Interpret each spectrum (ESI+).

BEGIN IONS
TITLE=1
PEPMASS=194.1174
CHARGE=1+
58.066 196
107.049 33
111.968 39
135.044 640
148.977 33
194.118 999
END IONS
[M]+ of C11H16NO2; best candidate, uncertain: (4-carboxyphenyl)methyl-trimethylazanium, C[N+](C)(C)Cc1ccc(C(=O)O)cc1. (p = 0.58). RT 7.8 min.
Chance of each structure for C11H16NO2 [M]+: (4-carboxyphenyl)methyl-trimethylazanium, C[N+](C)(C)Cc1ccc(C(=O)O)cc1 (58%) | (3-carboxyphenyl)methyl-trimethylazanium, C[N+](C)(C)Cc1cccc(C(=O)O)c1 (6%) | something else (36%)
Peaks: 58.066 C3H8N+ (loss of C8H8O2) | 107.049 C7H7O+ (loss of C4H9NO) | 135.044 C8H7O2+ (loss of C3H9N) | 194.118 C11H16NO2+ (precursor)

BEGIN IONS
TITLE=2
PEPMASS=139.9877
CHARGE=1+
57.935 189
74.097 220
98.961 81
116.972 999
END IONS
Likely inorganic or metal-containing ion. (p = 0.80). RT 8.0 min.

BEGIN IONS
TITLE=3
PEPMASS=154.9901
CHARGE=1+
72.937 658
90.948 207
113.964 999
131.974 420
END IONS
Likely inorganic or metal-containing ion. (p = 0.80). RT 7.8 min.

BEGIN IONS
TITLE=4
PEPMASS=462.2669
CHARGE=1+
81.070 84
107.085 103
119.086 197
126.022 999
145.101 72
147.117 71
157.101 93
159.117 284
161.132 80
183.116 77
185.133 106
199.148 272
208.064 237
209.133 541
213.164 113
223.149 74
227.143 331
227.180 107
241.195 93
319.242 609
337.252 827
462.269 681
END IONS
Best ion formula, uncertain: C26H40NO4S+. (p = 0.64). RT 7.6 min.
Peaks: 81.070 C6H9+ | 107.085 C8H11+ | 119.086 C9H11+ | 126.022 C2H8NO3S+ | 145.101 C11H13+ | 147.117 C11H15+ | 157.101 C12H13+ | 159.117 C12H15+ | 161.132 C12H17+ | 183.116 C14H15+ | 185.133 C14H17+ | 199.148 C15H19+ | 208.064 C7H14NO4S+ | 209.133 C16H17+ | 213.164 C16H21+ | 227.143 C16H19O+ | 227.180 C17H23+ | 241.195 C18H25+ | 319.242 C24H31+ (loss of C2H9NO4S) | 337.252 C24H33O+ (loss of C2H7NO3S) | 462.269 C26H40NO4S+ (precursor)

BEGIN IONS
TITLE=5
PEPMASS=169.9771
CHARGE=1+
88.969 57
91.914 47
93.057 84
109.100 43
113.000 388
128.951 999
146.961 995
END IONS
Likely inorganic or metal-containing ion. (p = 0.80). RT 7.6 min.

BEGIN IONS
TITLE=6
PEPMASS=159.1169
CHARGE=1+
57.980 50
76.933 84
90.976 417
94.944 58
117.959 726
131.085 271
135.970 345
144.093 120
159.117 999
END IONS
Composition C12H15+; not identified further. This scan alone may not settle the call. RT 8.0 min.

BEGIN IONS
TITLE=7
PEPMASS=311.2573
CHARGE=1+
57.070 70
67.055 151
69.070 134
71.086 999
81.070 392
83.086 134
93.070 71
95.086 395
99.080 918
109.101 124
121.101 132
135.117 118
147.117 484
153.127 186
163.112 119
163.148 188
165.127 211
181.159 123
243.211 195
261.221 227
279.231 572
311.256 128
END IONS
A weak lead: FA 18:2;O methyl ester, C19H34O3, [M+H]+. (p = 0.64). RT 7.9 min.
Peaks: 57.070 C4H9+ | 67.055 C5H7+ | 69.070 C5H9+ | 71.086 C5H11+ | 81.070 C6H9+ | 83.086 C6H11+ | 93.070 C7H9+ | 95.086 C7H11+ | 99.080 C6H11O+ | 109.101 C8H13+ | 121.101 C9H13+ (loss of C10H22O3) | 135.117 C10H15+ (loss of C9H20O3) | 147.117 C11H15+ (loss of C8H20O3) | 153.127 C10H17O+ (loss of C9H18O2) | 163.112 C11H15O+ (loss of C8H20O2) | 163.148 C12H19+ (loss of C7H16O3) | 165.127 C11H17O+ (loss of C8H18O2) | 181.159 C12H21O+ (loss of C7H14O2) | 243.211 C18H27+ (loss of CH8O3) | 261.221 C18H29O+ (loss of CH6O2) | 279.231 C18H31O2+ (loss of CH4O) | 311.256 C19H35O3+ (precursor)

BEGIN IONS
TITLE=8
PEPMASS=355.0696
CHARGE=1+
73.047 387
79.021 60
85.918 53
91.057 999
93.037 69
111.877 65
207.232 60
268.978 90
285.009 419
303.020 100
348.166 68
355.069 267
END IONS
Likely siloxane background ion. (p = 0.95). RT 7.6 min.

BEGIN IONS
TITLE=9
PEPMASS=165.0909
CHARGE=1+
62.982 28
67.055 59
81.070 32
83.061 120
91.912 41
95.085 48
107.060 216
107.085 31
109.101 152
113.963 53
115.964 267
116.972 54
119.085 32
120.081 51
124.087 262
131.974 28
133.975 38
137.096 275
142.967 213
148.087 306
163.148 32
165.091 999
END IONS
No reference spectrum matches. No confident formula. Precursor loses CO to 137.096, CH2O2 to 119.085. Small ions: 148.087 C8H10N3+, 137.096 C9H13O+, 124.087 C6H10N3+, 120.081 C8H10N+, 119.085 C9H11+, 109.101 C8H13+, 107.085 C8H11+, 107.060 C6H7N2+, 95.085 C7H11+, 81.070 C6H9+, 67.055 C5H7+. Often a marker: 120.081 (phenylalanine immonium); isomers are possible. RT 7.9 min.

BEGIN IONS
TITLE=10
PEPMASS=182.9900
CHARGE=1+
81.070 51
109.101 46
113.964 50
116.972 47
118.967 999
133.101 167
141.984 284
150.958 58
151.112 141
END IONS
Likely inorganic or metal-containing ion. (p = 0.80). RT 7.6 min.

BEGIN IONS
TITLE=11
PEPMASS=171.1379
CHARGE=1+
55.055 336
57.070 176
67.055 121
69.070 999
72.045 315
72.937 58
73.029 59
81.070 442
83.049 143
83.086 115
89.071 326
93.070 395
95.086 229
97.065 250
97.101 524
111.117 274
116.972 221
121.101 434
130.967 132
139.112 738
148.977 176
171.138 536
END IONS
A weak lead: FA 9:1 methyl ester, C10H18O2, [M+H]+. (p = 0.51). RT 8.0 min.
Peaks: 55.055 C4H7+ (loss of C6H12O2) | 57.070 C4H9+ (loss of C6H10O2) | 67.055 C5H7+ (loss of C5H12O2) | 69.070 C5H9+ (loss of C5H10O2) | 73.029 C3H5O2+ (loss of C7H14) | 81.070 C6H9+ (loss of C4H10O2) | 83.049 C5H7O+ (loss of C5H12O) | 83.086 C6H11+ (loss of C4H8O2) | 93.070 C7H9+ (loss of C3H10O2) | 95.086 C7H11+ (loss of C3H8O2) | 97.065 C6H9O+ (loss of C4H10O) | 97.101 C7H13+ (loss of C3H6O2) | 111.117 C8H15+ (loss of C2H4O2) | 121.101 C9H13+ (loss of CH6O2) | 139.112 C9H15O+ (loss of CH4O) | 171.138 C10H19O2+ (precursor)

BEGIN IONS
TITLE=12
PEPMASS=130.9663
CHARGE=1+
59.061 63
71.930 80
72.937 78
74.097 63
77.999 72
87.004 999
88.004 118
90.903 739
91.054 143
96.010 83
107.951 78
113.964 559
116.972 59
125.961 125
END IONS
Likely inorganic or metal-containing ion. (p = 0.80). RT 7.7 min.

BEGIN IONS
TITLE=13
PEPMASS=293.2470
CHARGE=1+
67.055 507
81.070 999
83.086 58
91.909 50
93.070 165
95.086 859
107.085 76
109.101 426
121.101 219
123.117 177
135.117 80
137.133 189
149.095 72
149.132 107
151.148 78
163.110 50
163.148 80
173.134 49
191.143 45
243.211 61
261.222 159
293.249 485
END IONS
Probably FA 18:3 methyl ester, C19H32O2, as [M+H]+. (p = 0.73). RT 7.9 min.
Peaks: 67.055 C5H7+ | 81.070 C6H9+ | 83.086 C6H11+ | 93.070 C7H9+ | 95.086 C7H11+ (loss of C12H22O2) | 107.085 C8H11+ (loss of C11H22O2) | 109.101 C8H13+ (loss of C11H20O2) | 121.101 C9H13+ (loss of C10H20O2) | 123.117 C9H15+ (loss of C10H18O2) | 135.117 C10H15+ (loss of C9H18O2) | 137.133 C10H17+ (loss of C9H16O2) | 149.095 C10H13O+ (loss of C9H20O) | 149.132 C11H17+ (loss of C8H16O2) | 151.148 C11H19+ (loss of C8H14O2) | 163.148 C12H19+ (loss of C7H14O2) | 191.143 C13H19O+ (loss of C6H14O) | 243.211 C18H27+ (loss of CH6O2) | 261.222 C18H29O+ (loss of CH4O) | 293.249 C19H33O2+ (precursor)

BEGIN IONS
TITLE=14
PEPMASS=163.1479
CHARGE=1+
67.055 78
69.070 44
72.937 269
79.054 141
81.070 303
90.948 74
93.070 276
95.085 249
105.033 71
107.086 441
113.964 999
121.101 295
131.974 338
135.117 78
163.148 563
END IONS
Composition C12H19+; not identified further. (p = 0.99). RT 7.4 min.
Peaks: 67.055 C5H7+ (loss of C7H12) | 69.070 C5H9+ (loss of C7H10) | 79.054 C6H7+ (loss of C6H12) | 81.070 C6H9+ (loss of C6H10) | 93.070 C7H9+ (loss of C5H10) | 95.085 C7H11+ (loss of C5H8) | 107.086 C8H11+ (loss of C4H8) | 121.101 C9H13+ (loss of C3H6) | 135.117 C10H15+ (loss of C2H4) | 163.148 C12H19+ (precursor)

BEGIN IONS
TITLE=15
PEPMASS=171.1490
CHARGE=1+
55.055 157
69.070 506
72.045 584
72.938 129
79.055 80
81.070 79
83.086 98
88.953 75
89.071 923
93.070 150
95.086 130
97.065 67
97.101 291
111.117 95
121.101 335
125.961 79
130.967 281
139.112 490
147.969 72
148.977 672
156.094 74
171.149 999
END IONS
Ion C9H19N2O+, likely [M+H]+ of C9H18N2O; structure open. (p = 0.76). RT 7.6 min.
Chance of each structure for C9H18N2O [M+H]+: 3-cyclohexylpropanehydrazide, NNC(=O)CCC1CCCCC1 (13%) | 3-Cyclohexyl-1,1-dimethylurea, CN(C)C(=O)NC1CCCCC1 (6%) | something else (81%)
Peaks: 55.055 C4H7+ (loss of C5H12N2O) | 69.070 C5H9+ (loss of C4H10N2O) | 72.045 C3H6NO+ (loss of C6H13N) | 79.055 C6H7+ (loss of C3H12N2O) | 81.070 C6H9+ (loss of C3H10N2O) | 83.086 C6H11+ (loss of C3H8N2O) | 89.071 C3H9N2O+ (loss of C6H10) | 93.070 C7H9+ (loss of C2H10N2O) | 95.086 C7H11+ (loss of C2H8N2O) | 97.065 C6H9O+ (loss of C3H10N2) | 97.101 C7H13+ (loss of C2H6N2O) | 111.117 C8H15+ (loss of CH4N2O) | 171.149 C9H19N2O+ (precursor)

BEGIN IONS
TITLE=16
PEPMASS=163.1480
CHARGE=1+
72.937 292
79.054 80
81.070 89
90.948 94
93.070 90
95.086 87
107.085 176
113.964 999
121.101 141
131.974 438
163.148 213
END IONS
Composition C12H19+; not identified further. This scan alone may not settle the call. Some main peaks are unassigned, so the spectrum may be mixed. RT 8.0 min.

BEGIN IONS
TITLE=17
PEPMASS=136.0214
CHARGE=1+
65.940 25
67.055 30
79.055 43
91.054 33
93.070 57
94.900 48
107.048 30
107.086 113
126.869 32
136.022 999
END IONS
Likely inorganic or metal-containing ion. This scan alone may not settle the call. (p = 0.77). RT 7.8 min.

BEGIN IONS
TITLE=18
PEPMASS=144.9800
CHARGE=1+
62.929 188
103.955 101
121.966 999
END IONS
Likely inorganic or metal-containing ion. This scan alone may not settle the call. (p = 0.78). RT 7.7 min.

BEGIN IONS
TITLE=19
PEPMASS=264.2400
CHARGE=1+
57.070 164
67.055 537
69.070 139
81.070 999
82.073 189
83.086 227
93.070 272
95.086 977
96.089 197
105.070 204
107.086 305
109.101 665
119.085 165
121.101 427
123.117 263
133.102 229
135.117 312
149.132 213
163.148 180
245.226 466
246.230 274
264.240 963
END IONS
A weak lead: FA 18:2, C18H32O2, [M+H-H2O]+. What was isolated is the M+1 isotope of that ion. (p = 0.52). RT 7.5 min.

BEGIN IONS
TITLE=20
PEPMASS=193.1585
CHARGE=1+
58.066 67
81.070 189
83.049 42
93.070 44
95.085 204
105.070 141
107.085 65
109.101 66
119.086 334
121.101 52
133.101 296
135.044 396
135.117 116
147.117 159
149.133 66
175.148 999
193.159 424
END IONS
Ion C13H21O+, likely [M+H]+ of C13H20O; structure open. (p = 0.79). RT 7.9 min.
Peaks: 81.070 C6H9+ (loss of C7H12O) | 83.049 C5H7O+ (loss of C8H14) | 93.070 C7H9+ (loss of C6H12O) | 95.085 C7H11+ (loss of C6H10O) | 105.070 C8H9+ (loss of C5H12O) | 107.085 C8H11+ (loss of C5H10O) | 109.101 C8H13+ (loss of C5H8O) | 119.086 C9H11+ (loss of C4H10O) | 121.101 C9H13+ (loss of C4H8O) | 133.101 C10H13+ (loss of C3H8O) | 135.117 C10H15+ (loss of C3H6O) | 147.117 C11H15+ (loss of C2H6O) | 149.133 C11H17+ (loss of C2H4O) | 175.148 C13H19+ (loss of H2O) | 193.159 C13H21O+ (precursor)

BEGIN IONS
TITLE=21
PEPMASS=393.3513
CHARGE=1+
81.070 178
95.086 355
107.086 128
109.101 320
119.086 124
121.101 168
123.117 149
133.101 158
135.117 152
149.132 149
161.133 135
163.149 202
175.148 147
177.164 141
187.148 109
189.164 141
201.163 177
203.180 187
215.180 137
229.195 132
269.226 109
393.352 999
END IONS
Best ion formula, uncertain: C29H45+. (p = 0.86). RT 7.9 min.
Peaks: 81.070 C6H9+ | 95.086 C7H11+ | 107.086 C8H11+ | 109.101 C8H13+ | 119.086 C9H11+ | 121.101 C9H13+ | 123.117 C9H15+ | 133.101 C10H13+ | 135.117 C10H15+ | 149.132 C11H17+ | 161.133 C12H17+ | 163.149 C12H19+ | 175.148 C13H19+ | 177.164 C13H21+ | 187.148 C14H19+ | 189.164 C14H21+ | 201.163 C15H21+ (loss of C14H24) | 203.180 C15H23+ (loss of C14H22) | 215.180 C16H23+ (loss of C13H22) | 229.195 C17H25+ (loss of C12H20) | 269.226 C20H29+ (loss of C9H16) | 393.352 C29H45+ (precursor)

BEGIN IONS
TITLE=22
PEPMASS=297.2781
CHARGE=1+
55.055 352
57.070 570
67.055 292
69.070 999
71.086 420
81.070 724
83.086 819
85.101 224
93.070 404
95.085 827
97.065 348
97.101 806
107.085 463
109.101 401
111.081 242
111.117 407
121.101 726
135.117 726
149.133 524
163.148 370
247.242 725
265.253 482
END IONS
A weak lead: FA 18:1 methyl ester, C19H36O2, [M+H]+. (p = 0.65). RT 7.9 min.
Peaks: 55.055 C4H7+ | 57.070 C4H9+ | 67.055 C5H7+ | 69.070 C5H9+ | 71.086 C5H11+ | 81.070 C6H9+ | 83.086 C6H11+ | 85.101 C6H13+ | 93.070 C7H9+ | 95.085 C7H11+ | 97.065 C6H9O+ | 97.101 C7H13+ | 107.085 C8H11+ (loss of C11H26O2) | 109.101 C8H13+ (loss of C11H24O2) | 111.081 C7H11O+ (loss of C12H26O) | 111.117 C8H15+ (loss of C11H22O2) | 121.101 C9H13+ (loss of C10H24O2) | 135.117 C10H15+ (loss of C9H22O2) | 149.133 C11H17+ (loss of C8H20O2) | 163.148 C12H19+ (loss of C7H18O2) | 247.242 C18H31+ (loss of CH6O2) | 265.253 C18H33O+ (loss of CH4O)

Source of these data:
Organism or sample type: Mus musculus
Acquired on: Q Exactive
Run details: material: feces; time: day -1; treatment: heat-killed Mycobacterium vaccae immunization (vs vehicle); setting: chronic disruption of rhythms; method: C18 reverse phase, positive mode, Q Exactive; strain: C57BL/6N; social defeat: SD; latitude and longitude as deposited: 40.10 N, 107.25 W
Study: ONR Primary - Stool
